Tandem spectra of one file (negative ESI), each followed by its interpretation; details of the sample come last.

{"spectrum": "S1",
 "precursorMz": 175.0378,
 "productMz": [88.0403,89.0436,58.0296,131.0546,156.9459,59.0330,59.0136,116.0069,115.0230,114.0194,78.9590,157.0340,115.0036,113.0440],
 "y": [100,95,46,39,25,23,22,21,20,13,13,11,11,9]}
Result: No confident formula. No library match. The spectrum may be mixed. RT 564 s. Collision energy 40.

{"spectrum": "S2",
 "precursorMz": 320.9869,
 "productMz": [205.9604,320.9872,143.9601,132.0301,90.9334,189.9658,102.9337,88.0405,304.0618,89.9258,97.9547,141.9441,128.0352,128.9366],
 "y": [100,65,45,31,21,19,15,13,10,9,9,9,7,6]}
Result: Likely inorganic or metal-containing ion. RT 564 s. Collision energy 40.

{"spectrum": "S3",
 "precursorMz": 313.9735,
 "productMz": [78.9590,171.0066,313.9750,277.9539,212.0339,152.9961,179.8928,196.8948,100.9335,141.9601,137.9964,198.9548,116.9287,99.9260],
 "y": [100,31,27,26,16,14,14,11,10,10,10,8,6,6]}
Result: Likely inorganic or metal-containing ion. RT 564 s. Collision energy 40.

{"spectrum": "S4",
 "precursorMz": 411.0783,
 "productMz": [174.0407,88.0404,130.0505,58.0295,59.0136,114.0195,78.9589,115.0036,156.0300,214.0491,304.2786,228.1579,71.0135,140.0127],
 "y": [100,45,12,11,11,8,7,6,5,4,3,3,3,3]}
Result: Formula candidates: C18H20ClN2O5S- 0.16. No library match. RT 564 s. Collision energy 40.

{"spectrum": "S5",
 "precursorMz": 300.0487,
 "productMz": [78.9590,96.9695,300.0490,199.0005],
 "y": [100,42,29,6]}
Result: [M-H]- of C8H16NO9P; best candidate, uncertain: N-Acetyl-D-Glucosamine 6-Phosphate, CC(=O)NC1C(O)OC(COP(=O)(O)O)C(O)C1O. Likely class: Organooxygen compounds. RT 565 s. Collision energy 40.
Ranked candidates for C8H16NO9P [M-H]-: N-Acetyl-D-Glucosamine 6-Phosphate, CC(=O)NC1C(O)OC(COP(=O)(O)O)C(O)C1O, p=61% | CC(=O)NC(C=O)C(O)C(O)C(O)COP(=O)(O)O, p=7% | other, p=32%
Assigned peaks: 300.0490: precursor | 199.0005: C4H8O7P- (loss of C4H7NO2) | 96.9695: H2O4P- | 78.9590: O3P-

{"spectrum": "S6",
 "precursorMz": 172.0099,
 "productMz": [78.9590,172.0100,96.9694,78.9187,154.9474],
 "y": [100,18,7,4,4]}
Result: Ion C3H8O6P-, likely [M-H]- of C3H9O6P; structure open. What was isolated is the M+1 isotope of that ion. RT 566 s. Collision energy 40.

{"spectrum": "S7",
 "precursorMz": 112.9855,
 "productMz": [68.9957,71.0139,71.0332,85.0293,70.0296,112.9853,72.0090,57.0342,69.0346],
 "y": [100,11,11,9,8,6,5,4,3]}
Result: Precursor loses CO2 to 68.9957. No confident formula. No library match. The spectrum may be mixed. RT 566 s. Collision energy 40.

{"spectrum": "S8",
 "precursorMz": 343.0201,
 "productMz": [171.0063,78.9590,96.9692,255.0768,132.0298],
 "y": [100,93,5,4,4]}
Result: Tentative composition C6H17O12P2-. RT 567 s. Collision energy 40.
Assigned peaks: 171.0063: C3H8O6P- (loss of C3H9O6P) | 96.9692: H2O4P- | 78.9590: O3P-

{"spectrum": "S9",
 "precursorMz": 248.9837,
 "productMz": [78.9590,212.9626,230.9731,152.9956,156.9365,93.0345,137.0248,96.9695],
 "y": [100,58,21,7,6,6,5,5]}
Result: Likely inorganic or metal-containing ion. RT 567 s. Collision energy 40.

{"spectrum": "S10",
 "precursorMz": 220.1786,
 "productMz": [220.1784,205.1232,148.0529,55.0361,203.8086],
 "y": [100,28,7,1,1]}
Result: Tentative composition C15H23O-. What was isolated is the M+1 isotope of that ion. The spectrum may be mixed. RT 567 s. Collision energy 40.

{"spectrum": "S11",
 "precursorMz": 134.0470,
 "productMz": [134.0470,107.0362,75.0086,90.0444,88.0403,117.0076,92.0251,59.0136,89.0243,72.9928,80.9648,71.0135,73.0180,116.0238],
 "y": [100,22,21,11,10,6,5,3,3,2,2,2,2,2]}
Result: Composition C5H4N5-; not identified further. RT 567 s. Collision energy 40.

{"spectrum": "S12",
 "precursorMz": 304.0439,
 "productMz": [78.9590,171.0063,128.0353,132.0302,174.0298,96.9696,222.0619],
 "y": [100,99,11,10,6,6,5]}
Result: [M+HCOO]- of C6H14NO8P; best candidate, uncertain: glycero-3-phosphoserine, NC(COP(=O)(O)OCC(O)CO)C(=O)O. Likely class: Glycerophospholipids. Another ion of the same compound would help confirm this. RT 567 s. Collision energy 40.
Assigned peaks: 222.0619: C7H12NO7- (loss of H3O3P) | 171.0063: C3H8O6P- (loss of C4H7NO4) | 132.0302: C4H6NO4- (loss of C3H9O6P) | 128.0353: C5H6NO3- (loss of C2H9O7P) | 96.9696: H2O4P- | 78.9590: O3P-

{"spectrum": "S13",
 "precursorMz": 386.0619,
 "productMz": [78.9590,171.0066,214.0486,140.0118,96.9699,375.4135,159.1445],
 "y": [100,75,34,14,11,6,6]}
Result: Formula candidates: C8H22NO12P2- 0.30. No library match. RT 568 s. Collision energy 40.

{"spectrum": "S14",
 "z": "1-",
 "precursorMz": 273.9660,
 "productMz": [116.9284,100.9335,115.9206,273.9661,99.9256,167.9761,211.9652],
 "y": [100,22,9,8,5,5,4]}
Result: Likely inorganic or metal-containing ion. RT 568 s. Collision energy 40.

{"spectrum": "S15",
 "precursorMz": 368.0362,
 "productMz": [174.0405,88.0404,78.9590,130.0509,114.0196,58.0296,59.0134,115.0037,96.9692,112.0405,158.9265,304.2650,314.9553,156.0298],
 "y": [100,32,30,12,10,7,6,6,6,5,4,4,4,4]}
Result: Formula candidates: C16H15ClNO5S- 0.15. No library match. RT 568 s. Collision energy 40.

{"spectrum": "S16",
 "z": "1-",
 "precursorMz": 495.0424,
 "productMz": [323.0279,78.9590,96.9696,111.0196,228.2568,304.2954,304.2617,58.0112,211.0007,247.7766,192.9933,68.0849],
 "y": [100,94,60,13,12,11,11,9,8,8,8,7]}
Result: Formula candidates: C12H21N2O15P2- 0.21. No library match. RT 568 s. Collision energy 40.

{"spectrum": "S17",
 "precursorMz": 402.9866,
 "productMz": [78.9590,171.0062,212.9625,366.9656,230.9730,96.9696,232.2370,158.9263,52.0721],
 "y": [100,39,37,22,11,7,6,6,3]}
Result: Likely inorganic or metal-containing ion. RT 568 s. Collision energy 40.

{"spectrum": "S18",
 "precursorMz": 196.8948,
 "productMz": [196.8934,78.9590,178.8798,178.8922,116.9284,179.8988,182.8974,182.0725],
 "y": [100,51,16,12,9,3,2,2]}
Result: Likely inorganic or metal-containing ion. RT 568 s. Collision energy 40.

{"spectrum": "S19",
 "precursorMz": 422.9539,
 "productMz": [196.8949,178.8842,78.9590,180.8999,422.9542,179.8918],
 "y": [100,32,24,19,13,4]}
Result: Likely inorganic or metal-containing ion. RT 569 s. Collision energy 40.

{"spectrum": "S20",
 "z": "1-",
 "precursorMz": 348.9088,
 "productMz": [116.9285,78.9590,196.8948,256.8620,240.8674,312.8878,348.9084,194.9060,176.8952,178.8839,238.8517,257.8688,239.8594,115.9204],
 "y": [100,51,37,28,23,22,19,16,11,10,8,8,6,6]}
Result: Likely inorganic or metal-containing ion. RT 569 s. Collision energy 40.

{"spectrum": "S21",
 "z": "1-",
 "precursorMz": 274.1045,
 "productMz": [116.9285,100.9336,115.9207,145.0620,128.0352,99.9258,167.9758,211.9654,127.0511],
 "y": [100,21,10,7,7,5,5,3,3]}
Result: Tentative composition C10H16N3O6-. Another ion of the same compound would help confirm this. Some main peaks are unassigned, so the spectrum may be mixed. The spectrum may be mixed. RT 569 s. Collision energy 40.

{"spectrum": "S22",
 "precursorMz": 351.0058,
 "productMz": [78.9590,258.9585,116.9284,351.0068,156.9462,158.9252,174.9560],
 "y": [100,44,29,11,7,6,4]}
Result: Likely inorganic or metal-containing ion. RT 569 s. Collision energy 40.

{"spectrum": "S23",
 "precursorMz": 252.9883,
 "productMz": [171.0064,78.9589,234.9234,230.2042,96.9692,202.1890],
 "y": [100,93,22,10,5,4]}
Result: Formula candidates: C3H11O9P2- 0.74. Under C3H11O9P2-: fragments: 171.0064 C3H8O6P-, 96.9692 H2O4P-, 78.9589 O3P-. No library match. RT 570 s. Collision energy 40.

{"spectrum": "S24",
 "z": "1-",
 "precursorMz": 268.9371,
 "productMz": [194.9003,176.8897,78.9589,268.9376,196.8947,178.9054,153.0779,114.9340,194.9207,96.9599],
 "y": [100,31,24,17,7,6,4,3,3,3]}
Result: Likely inorganic or metal-containing ion. RT 570 s. Collision energy 40.

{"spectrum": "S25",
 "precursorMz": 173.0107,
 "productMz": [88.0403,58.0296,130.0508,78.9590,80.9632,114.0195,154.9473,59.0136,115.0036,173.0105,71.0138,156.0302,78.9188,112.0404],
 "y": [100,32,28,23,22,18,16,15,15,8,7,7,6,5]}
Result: No confident formula. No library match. RT 570 s. Collision energy 40.

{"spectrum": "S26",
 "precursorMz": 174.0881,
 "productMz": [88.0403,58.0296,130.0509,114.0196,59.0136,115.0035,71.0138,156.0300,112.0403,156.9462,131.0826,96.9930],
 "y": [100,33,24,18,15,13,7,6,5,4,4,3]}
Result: Likely Citrulline, NC(=O)NCCCC(N)C(=O)O (C6H13N3O3, [M-H]-). Likely class: Carboxylic acids and derivatives. The spectrum may be mixed. RT 571 s. Collision energy 40.
Ranked candidates for C6H13N3O3 [M-H]-: Citrulline, NC(=O)NCCCC(N)C(=O)O, p=72% | other, p=28%
Assigned peaks: 130.0509: C5H8NO3- (loss of CH4N2) | 114.0196: C4H4NO3- (loss of C2H8N2) | 112.0403: C5H6NO2- (loss of CH6N2O) | 88.0403: C3H6NO2- (loss of C3H6N2O) | 71.0138: C3H3O2- (loss of C3H9N3O) | 59.0136: C2H3O2- acetate or sugar cross-ring ion | 58.0296: C2H4NO- (loss of C4H8N2O2)

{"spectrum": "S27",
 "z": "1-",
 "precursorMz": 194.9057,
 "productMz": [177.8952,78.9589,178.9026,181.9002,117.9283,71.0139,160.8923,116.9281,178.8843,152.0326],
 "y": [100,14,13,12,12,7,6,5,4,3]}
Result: Likely inorganic or metal-containing ion. RT 571 s. Collision energy 40.

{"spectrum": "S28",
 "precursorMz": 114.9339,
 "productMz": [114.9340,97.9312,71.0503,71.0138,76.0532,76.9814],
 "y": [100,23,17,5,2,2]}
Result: No confident formula. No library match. The spectrum may be mixed. RT 571 s. Collision energy 40.

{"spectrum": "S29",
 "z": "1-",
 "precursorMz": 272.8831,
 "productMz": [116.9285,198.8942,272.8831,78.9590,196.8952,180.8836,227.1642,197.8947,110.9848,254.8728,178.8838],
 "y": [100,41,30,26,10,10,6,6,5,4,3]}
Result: Likely inorganic or metal-containing ion. The spectrum may be mixed. RT 572 s. Collision energy 40.

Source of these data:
MS platform: Thermo Q Exactive HF-X Orbitrap
Method: data-dependent MS/MS, negative mode
Run type: pooled QC
Sample: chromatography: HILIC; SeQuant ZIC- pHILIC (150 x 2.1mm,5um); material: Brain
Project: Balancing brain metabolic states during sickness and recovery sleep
